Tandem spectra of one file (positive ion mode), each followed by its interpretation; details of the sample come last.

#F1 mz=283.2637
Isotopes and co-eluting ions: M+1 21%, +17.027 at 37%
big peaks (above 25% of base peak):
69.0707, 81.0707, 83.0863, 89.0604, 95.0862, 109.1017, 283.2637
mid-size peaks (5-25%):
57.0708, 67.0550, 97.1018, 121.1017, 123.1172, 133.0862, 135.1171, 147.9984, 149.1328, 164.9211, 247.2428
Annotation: Likely formula C18H34O2 ([M+H]+, ion C18H35O2+). Observed at 12.6 min. CE 27.5.
Fragment ions: 57.0708: C4H9+; 67.0550: C5H7+; 69.0707: C5H9+; 81.0707: C6H9+; 83.0863: C6H11+; 95.0862: C7H11+; 97.1018: C7H13+; 109.1017: C8H13+; 121.1017: C9H13+; 123.1172: C9H15+; 135.1171: C10H15+; 149.1328: C11H17+; 247.2428: C18H31+ loss of 2 H2O; 283.2637: C18H35O2+ (precursor)

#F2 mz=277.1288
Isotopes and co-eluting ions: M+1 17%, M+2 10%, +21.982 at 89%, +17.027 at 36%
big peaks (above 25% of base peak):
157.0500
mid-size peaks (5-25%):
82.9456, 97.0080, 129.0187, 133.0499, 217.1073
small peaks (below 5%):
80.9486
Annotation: [M+H]+ of C12H20O7, probably Triethyl citrate, CCOC(=O)CC(O)(CC(=O)OCC)C(=O)OCC. Observed at 12.6 min. CE 27.5.
Fragment ions: 129.0187: C5H5O4+; 133.0499: C5H9O4+; 157.0500: C7H9O4+; 217.1073: C10H17O5+ loss of C2H4O2
Chance of each structure for C12H20O7 [M+H]+: Triethyl citrate, CCOC(=O)CC(O)(CC(=O)OCC)C(=O)OCC: 0.90; not listed: 0.10

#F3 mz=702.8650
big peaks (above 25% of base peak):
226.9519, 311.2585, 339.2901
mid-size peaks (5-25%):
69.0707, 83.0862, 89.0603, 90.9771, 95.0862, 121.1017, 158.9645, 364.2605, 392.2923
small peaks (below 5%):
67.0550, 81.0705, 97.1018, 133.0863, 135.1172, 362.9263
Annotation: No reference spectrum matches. Formula: undetermined. Small ions: 121.1017 C9H13+, 95.0862 C7H11+, 89.0603 C4H9O2+, 83.0862 C6H11+. The spectrum may be mixed. Observed at 12.6 min. CE 27.5.

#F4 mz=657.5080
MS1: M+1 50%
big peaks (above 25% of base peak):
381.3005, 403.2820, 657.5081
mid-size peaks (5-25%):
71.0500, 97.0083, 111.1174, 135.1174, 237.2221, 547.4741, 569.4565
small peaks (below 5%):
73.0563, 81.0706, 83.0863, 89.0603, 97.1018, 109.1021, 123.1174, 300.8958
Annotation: Best ion formula, uncertain: C39H70NaO6+. Observed at 12.6 min. CE 27.5.
Fragment ions: 71.0500: C4H7O+; 81.0706: C6H9+; 83.0863: C6H11+; 97.1018: C7H13+; 109.1021: C8H13+; 111.1174: C8H15+; 123.1174: C9H15+; 135.1174: C10H15+; 237.2221: C16H29O+; 381.3005: C23H41O4+; 403.2820: C23H40NaO4+; 547.4741: C35H63O4+; 657.5081: C39H70NaO6+ (precursor)

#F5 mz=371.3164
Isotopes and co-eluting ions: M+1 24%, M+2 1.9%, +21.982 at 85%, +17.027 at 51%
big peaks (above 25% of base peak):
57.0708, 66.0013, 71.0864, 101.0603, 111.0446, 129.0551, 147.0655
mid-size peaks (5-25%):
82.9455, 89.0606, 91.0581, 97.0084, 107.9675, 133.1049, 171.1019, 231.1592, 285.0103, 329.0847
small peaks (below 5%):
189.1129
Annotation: [M+H]+ of C22H42O4; best candidate, uncertain: Di(2-ethylhexyl) adipate, CCCCC(CC)COC(=O)CCCCC(=O)OCC(CC)CCCC. Observed at 12.6 min. CE 27.5.
Fragment ions: 57.0708: C4H9+; 71.0864: C5H11+; 101.0603: C5H9O2+; 111.0446: C6H7O2+; 129.0551: C6H9O3+; 147.0655: C6H11O4+; 171.1019: C9H15O3+; 189.1129: C9H17O4+; 231.1592: C12H23O4+
Chance of each structure for C22H42O4 [M+H]+: Di(2-ethylhexyl) adipate, CCCCC(CC)COC(=O)CCCCC(=O)OCC(CC)CCCC: 0.66; Dioctyl adipate, CCCCCCCCOC(=O)CCCCC(=O)OCCCCCCCC: 0.08; not listed: 0.26

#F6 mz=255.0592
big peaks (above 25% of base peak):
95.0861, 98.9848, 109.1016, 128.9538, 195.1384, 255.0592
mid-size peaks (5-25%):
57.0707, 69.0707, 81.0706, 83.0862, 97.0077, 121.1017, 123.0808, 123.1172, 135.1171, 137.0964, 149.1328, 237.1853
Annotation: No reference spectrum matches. Formula: undetermined. The spectrum may be mixed. Observed at 12.7 min. CE 27.5.

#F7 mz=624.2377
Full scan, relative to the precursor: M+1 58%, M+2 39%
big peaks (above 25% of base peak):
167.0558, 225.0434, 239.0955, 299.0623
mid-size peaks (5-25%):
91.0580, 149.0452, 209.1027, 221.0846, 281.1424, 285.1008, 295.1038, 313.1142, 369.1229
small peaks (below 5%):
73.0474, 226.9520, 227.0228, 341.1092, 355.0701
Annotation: Reads as siloxane background ion. Observed at 12.7 min. CE 27.5.

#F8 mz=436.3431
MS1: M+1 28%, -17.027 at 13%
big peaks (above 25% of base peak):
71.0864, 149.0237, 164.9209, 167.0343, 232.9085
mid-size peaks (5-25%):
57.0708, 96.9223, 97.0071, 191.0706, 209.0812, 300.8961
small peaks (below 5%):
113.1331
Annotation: Tentatively Diisononyl phthalate, CC(C)CCCCCCOC(=O)c1ccccc1C(=O)OCCCCCCC(C)C or a related isomer (C26H42O4, [M+NH4]+). Observed at 12.7 min. CE 27.5.
Fragment ions: 57.0708: C4H9+; 71.0864: C5H11+; 113.1331: C8H17+; 149.0237: C8H5O3+; 167.0343: C8H7O4+; 191.0706: C11H11O3+; 209.0812: C11H13O4+
Chance of each structure for C26H42O4 [M+NH4]+: Diisononyl phthalate, CC(C)CCCCCCOC(=O)c1ccccc1C(=O)OCCCCCCC(C)C: 0.27; 3-O-pentadecyl 1-O-propyl benzene-1,3-dicarboxylate, CCCCCCCCCCCCCCCOC(=O)c1cccc(C(=O)OCCC)c1: 0.03; Dinonyl phthalate, CCCCCCCCCOC(=O)c1ccccc1C(=O)OCCCCCCCCC: 0.03; Octyl decyl phthalate, CCCCCCCCCCOC(=O)c1ccccc1C(=O)OCCCCCCCC: 0.03; not listed: 0.64

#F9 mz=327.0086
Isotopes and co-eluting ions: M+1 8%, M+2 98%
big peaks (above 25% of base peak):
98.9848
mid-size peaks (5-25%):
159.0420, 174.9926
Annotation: Best ion formula, uncertain: C9H19Cl3O4P+. Observed at 12.7 min. CE 27.5.

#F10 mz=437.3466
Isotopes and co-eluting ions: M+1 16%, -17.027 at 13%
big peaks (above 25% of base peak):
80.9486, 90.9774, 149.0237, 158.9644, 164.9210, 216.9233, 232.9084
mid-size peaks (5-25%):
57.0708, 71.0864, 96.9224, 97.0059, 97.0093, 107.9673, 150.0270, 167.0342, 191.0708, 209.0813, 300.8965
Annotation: Composition C26H46NO4+; not identified further. What was isolated is the M+1 isotope of that ion. Observed at 12.7 min. CE 27.5.

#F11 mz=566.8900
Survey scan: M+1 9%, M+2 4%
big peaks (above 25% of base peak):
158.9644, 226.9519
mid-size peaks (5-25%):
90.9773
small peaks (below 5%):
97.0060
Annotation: Reads as inorganic or metal-containing ion. Observed at 12.7 min. CE 27.5.

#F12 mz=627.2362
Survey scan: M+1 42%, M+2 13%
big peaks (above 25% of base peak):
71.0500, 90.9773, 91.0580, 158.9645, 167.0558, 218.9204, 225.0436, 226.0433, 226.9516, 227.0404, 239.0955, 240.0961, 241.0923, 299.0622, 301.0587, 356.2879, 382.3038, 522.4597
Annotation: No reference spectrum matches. Formula: undetermined. Observed at 12.7 min. CE 27.5.

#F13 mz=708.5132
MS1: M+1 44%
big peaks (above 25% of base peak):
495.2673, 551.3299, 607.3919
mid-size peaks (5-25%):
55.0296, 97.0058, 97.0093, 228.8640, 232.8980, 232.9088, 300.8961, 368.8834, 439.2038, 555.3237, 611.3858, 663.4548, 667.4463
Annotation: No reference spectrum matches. Formula: undetermined. Losses from the precursor: C2H7N to 663.4548. Small ions: 55.0296 C2H3N2+. Observed at 12.7 min. CE 27.5.

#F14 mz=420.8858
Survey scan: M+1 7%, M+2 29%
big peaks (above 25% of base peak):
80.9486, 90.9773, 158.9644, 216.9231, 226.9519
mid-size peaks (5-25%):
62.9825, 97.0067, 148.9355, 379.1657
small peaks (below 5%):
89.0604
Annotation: Reads as inorganic or metal-containing ion. Observed at 12.7 min. CE 27.5.

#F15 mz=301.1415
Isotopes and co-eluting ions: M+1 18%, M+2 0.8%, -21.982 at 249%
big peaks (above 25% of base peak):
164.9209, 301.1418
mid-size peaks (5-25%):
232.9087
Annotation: Composition C16H22NaO4+; not identified further. This ion alone may not settle the call. Some main peaks are unassigned, so the spectrum may be mixed. Observed at 12.8 min. CE 27.5.

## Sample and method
Organism or sample type: Homo sapiens
Acquired on: Thermo Q Exactive Orbitrap
Preparation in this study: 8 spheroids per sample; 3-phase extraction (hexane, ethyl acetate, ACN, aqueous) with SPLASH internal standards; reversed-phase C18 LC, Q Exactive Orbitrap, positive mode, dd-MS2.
This injection: time: day 19; extract: ACN phase; method: ACN phase; reversed phase C18; positive mode; strain: TERT-hWA; material: Adipocyte spheroids; treatment: adipogenic differentiation cocktail
Study: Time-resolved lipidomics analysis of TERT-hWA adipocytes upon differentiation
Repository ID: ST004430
